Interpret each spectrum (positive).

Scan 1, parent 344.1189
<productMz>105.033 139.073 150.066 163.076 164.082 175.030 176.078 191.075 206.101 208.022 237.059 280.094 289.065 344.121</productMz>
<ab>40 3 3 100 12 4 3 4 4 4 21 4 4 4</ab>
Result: Formula: undetermined. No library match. RT 71 s.

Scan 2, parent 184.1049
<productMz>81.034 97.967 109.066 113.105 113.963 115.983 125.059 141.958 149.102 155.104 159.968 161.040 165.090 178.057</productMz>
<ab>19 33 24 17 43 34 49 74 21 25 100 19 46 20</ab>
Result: The ion is C10H15O3+. The selected precursor is its M+1 isotope peak. RT 87 s.

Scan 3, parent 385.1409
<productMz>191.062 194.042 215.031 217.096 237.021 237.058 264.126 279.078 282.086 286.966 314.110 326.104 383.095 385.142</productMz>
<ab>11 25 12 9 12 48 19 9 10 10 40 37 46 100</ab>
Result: Best ion formula, uncertain: C17H25N2O6S+. A better scan would help confirm this. RT 103 s.
Peak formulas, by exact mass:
  m/z 385.142 precursor
  m/z 326.104 C15H20NO5S+ (C2H5NO lost)
  m/z 279.078 C13H15N2O3S+
  m/z 264.126 C11H22NO4S+
  m/z 237.058 C12H13O3S+
  m/z 237.021 C11H9O4S+
  m/z 217.096 C12H13N2O2+

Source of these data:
Source: Homo sapiens
Mass spectrometer: maXis
Material: feces
Title: Danone fermentation study
MassIVE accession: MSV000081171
